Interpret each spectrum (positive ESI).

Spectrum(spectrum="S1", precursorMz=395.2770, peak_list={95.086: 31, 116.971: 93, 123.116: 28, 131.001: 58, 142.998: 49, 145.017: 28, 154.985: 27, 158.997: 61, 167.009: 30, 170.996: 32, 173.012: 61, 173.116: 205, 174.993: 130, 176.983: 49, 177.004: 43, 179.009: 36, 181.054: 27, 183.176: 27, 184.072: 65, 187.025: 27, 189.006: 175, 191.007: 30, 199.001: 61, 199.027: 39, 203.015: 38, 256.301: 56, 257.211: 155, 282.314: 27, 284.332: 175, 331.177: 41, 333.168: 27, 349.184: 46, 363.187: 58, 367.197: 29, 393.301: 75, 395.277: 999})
Fragments with one fitting formula: 142.998 C5H3O5+, 95.086 C7H11+. Formula: undetermined. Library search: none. It comes off at 535 s.

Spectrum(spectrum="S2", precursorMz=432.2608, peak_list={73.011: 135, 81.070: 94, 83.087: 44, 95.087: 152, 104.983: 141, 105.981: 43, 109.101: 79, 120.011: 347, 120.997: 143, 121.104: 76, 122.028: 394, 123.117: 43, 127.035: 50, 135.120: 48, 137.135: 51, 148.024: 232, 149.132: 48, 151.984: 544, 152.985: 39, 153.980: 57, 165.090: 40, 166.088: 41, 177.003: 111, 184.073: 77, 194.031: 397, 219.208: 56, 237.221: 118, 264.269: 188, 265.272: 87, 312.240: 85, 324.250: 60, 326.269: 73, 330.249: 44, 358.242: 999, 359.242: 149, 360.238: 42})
Fragments with one fitting formula: 109.101 C8H13+, 81.070 C6H9+. Formula: undetermined. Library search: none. It comes off at 540 s.

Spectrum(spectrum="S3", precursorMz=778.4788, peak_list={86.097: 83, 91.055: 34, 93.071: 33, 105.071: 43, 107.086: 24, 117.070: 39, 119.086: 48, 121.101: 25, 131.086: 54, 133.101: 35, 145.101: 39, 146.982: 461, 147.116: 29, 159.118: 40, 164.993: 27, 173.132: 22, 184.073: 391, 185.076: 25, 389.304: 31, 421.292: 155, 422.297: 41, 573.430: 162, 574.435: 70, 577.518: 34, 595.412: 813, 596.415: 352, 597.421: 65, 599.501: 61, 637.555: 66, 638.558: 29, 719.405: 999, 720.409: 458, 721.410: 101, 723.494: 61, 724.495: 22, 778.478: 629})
Losses from the precursor: C3H9N to 719.405. Fragments with one fitting formula: 131.086 C10H11+. Formula: undetermined. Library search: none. It comes off at 542 s.

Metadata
Source given for the study: food metagenome
Acquired on: maXis
This injection: material: Lobster_cooked_NS_as_to_cooking_method; extract: ethanol-water (19:1); setting: solid material, frozen; method: C18 reverse phase UHPLC, ESI positive, Bruker maXis impact HD
Study: GFOP - Food - Beverage - Data set 1
Accession: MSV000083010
